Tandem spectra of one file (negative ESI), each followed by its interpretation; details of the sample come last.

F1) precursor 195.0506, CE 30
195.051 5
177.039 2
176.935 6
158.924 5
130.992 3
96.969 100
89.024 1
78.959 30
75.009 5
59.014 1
Best ion formula, uncertain: C6H11O7-. Much of the strong signal is not assigned to this ion. The spectrum may be mixed. It comes off at 8.7 min.

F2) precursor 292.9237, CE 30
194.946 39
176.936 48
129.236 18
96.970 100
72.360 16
Likely inorganic or metal-containing ion. It comes off at 8.7 min.

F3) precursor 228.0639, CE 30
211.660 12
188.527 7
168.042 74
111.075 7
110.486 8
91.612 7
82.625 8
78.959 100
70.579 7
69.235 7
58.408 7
Composition C6H15NO6P-; not identified further. It comes off at 8.7 min.
Peak assignments: 78.959 O3P-; 168.042 C4H11NO4P- (loss of C2H4O2)

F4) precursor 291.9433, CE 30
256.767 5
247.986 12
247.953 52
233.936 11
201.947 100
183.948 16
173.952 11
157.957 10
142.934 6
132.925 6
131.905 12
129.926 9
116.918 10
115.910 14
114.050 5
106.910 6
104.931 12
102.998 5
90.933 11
Likely inorganic or metal-containing ion. It comes off at 8.8 min.

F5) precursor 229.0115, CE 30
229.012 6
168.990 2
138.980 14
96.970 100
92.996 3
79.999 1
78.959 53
Tentatively Ribose-5-phosphate, O=CC(O)C(O)C(O)COP(=O)(O)O (C5H11O8P, [M-H]-). It comes off at 8.8 min.
Ranked candidates for C5H11O8P [M-H]-: Ribose-5-phosphate, O=CC(O)C(O)C(O)COP(=O)(O)O (0.59); Ribose 5-phosphate, O=P(O)(O)OCC1OC(O)C(O)C1O (0.08); not listed (0.33)
Peak assignments: 78.959 O3P-; 96.970 H2O4P-; 138.980 C2H4O5P- (loss of C3H6O3); 229.012 precursor

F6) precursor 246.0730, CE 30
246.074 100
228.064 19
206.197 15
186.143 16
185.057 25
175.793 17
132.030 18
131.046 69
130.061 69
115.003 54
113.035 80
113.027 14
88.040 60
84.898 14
[M-H]- of C8H13N3O6; a weak lead is Asn-Asp, NC(=O)CC(N)C(=O)NC(CC(=O)O)C(=O)O or something close to it. Likely class: Carboxylic acids and derivatives. It comes off at 8.9 min.
Ranked candidates for C8H13N3O6 [M-H]-: Asn-Asp, NC(=O)CC(N)C(=O)NC(CC(=O)O)C(=O)O (0.68); not listed (0.32)
Peak assignments: 88.040 C3H6NO2-; 113.035 C4H5N2O2-; 115.003 C4H3O4-; 130.061 C4H8N3O2-; 131.046 C4H7N2O3-; 132.030 C4H6NO4-; 185.057 C7H9N2O4- (loss of CH3NO2); 228.064 C8H10N3O5- (loss of H2O); 246.074 precursor

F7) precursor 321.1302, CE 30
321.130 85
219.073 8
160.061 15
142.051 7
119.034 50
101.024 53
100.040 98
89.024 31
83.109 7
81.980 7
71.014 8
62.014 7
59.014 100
Ranked ion formulas (unconfirmed): C12H21N2O8- (score 0.74, explains 87%). The first would be C12H22N2O8 as [M-H]-. If C12H21N2O8-: assigned ions: 160.061 C6H10NO4-, 142.051 C6H8NO3-, 119.034 C4H7O4-, 101.024 C4H5O3-, 100.040 C4H6NO2-, 89.024 C3H5O3-, 71.014 C3H3O2-, 59.014 C2H3O2-. It comes off at 8.9 min.

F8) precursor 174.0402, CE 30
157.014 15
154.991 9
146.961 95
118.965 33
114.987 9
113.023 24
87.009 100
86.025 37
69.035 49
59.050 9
Best ion formula, uncertain: C6H8NO5-. It comes off at 9.0 min.
Peak assignments: 59.050 C3H7O-; 69.035 C4H5O-; 86.025 C3H4NO2- (loss of C3H4O3); 87.009 C3H3O3- (loss of C3H5NO2); 113.023 C5H5O3- (loss of CH3NO2); 157.014 C6H5O5- (loss of NH3)

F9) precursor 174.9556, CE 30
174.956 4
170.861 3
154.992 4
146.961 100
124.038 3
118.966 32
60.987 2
Likely inorganic or metal-containing ion. This scan alone may not settle the call. It comes off at 9.0 min.

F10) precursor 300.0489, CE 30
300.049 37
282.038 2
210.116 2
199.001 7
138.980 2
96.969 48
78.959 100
Tentatively N-Acetyl-D-Glucosamine 6-Phosphate, CC(=O)NC1C(O)OC(COP(=O)(O)O)C(O)C1O (C8H16NO9P, [M-H]-). It comes off at 9.0 min.
Ranked candidates for C8H16NO9P [M-H]-: N-Acetyl-D-Glucosamine 6-Phosphate, CC(=O)NC1C(O)OC(COP(=O)(O)O)C(O)C1O (0.61); CC(=O)NC(C=O)C(O)C(O)C(O)COP(=O)(O)O (0.07); not listed (0.32)
Peak assignments: 78.959 O3P-; 96.969 H2O4P-; 199.001 C4H8O7P-; 300.049 precursor

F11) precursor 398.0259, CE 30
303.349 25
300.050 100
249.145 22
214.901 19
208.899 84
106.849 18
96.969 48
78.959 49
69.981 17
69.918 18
Likely inorganic or metal-containing ion. It comes off at 9.0 min.

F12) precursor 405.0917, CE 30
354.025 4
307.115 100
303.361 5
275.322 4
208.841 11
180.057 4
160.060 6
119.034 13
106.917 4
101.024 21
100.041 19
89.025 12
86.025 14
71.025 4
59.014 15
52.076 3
Neutral losses: H3PO4 to 307.115. It comes off at 9.1 min.

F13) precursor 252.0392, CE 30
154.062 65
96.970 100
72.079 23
Best ion formula, uncertain: C6H11N3O6P-. Likely class: Carboxylic acids and derivatives. This scan alone may not settle the call. It comes off at 9.1 min.
Peak assignments: 96.970 H2O4P-; 154.062 C6H8N3O2- (loss of H3PO4)

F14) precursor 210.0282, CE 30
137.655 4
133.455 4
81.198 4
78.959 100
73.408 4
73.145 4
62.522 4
Ion C4H9N3O5P-, likely [M-H]- of C4H10N3O5P; structure open. Likely class: Carboxylic acids and derivatives. This scan alone may not settle the call. It comes off at 9.2 min.
Ranked candidates for C4H10N3O5P [M-H]-: Phosphocreatine, CN(CC(=O)O)C(=N)NP(=O)(O)O (0.35); phosphono 2-[carbamimidoyl(methyl)amino]acetate, CN(CC(=O)OP(=O)(O)O)C(=N)N (0.05); 3-[[amino-(phosphonoamino)methylidene]amino]propanoic acid, NC(=NCCC(=O)O)NP(=O)(O)O (0.03); not listed (0.57)
Peak assignments: 78.959 O3P-

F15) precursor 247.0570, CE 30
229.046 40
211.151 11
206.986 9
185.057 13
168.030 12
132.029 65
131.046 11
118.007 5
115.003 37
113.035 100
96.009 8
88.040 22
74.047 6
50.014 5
[M-H]- of C8H12N2O7; probably Aspartyl-Aspartate, NC(CC(=O)O)C(=O)NC(CC(=O)O)C(=O)O or a near isomer. Likely class: Carboxylic acids and derivatives. It comes off at 9.2 min.
Ranked candidates for C8H12N2O7 [M-H]-: Aspartyl-Aspartate, NC(CC(=O)O)C(=O)NC(CC(=O)O)C(=O)O (0.83); 2-((S)-3-Amino-3-carboxypropanamido)succinic acid, NC(CC(=O)NC(CC(=O)O)C(=O)O)C(=O)O (0.05); not listed (0.12)
Peak assignments: 88.040 C3H6NO2-; 96.009 C4H2NO2-; 113.035 C4H5N2O2-; 115.003 C4H3O4-; 131.046 C4H7N2O3-; 132.029 C4H6NO4-; 168.030 C7H6NO4- (loss of CH5NO3); 185.057 C7H9N2O4- (loss of CH2O3); 229.046 C8H9N2O6- (loss of H2O)

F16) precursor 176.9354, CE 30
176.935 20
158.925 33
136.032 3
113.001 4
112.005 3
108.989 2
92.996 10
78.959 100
Likely inorganic or metal-containing ion. It comes off at 9.3 min.

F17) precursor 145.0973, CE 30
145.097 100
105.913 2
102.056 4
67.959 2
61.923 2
Best ion formula, uncertain: C6H13N2O2-. It comes off at 9.4 min.

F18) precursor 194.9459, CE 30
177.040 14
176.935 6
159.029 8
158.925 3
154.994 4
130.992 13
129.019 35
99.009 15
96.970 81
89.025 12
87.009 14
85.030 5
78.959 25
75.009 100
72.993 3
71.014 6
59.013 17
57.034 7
Probably not a sample metabolite as such: salt cluster ion, C2H5O6PK-. The spectrum may be mixed. It comes off at 9.4 min.

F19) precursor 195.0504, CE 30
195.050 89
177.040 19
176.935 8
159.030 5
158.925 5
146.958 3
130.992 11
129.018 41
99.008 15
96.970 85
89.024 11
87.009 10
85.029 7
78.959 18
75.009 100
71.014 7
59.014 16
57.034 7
[M-H]- of C6H12O7; probably Gluconic acid, O=C(O)C(O)C(O)C(O)C(O)CO or a near isomer. Likely class: Organooxygen compounds. It comes off at 9.4 min.
Ranked candidates for C6H12O7 [M-H]-: Gluconic acid, O=C(O)C(O)C(O)C(O)C(O)CO (0.89); not listed (0.11)
Peak assignments: 57.034 C3H5O-; 59.014 C2H3O2-; 71.014 C3H3O2-; 75.009 C2H3O3-; 85.029 C4H5O2-; 87.009 C3H3O3-; 89.024 C3H5O3-; 99.008 C4H3O3- (loss of C2H8O4); 129.018 C5H5O4- (loss of CH6O3); 159.030 C6H7O5- (loss of 2 H2O); 177.040 C6H9O6- (loss of H2O); 195.050 precursor

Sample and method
MS platform: Thermo Q Exactive HF hybrid Orbitrap
Study design: HEK293T cells transfected with GFP or SCCPDH-Myc were treated with DMSO or the CF corrector VX-445 to probe the off-target SCCPDH. Untargeted metabolomics tests whether SCCPDH overexpression alters amino acid metabolism and whether VX-445 gives opposite changes.
Sample: run type: pooled QC; chromatography: HILIC; XBridge BEH Amide (100 x 2.1mm,2.5um); material: HEK cells
Title: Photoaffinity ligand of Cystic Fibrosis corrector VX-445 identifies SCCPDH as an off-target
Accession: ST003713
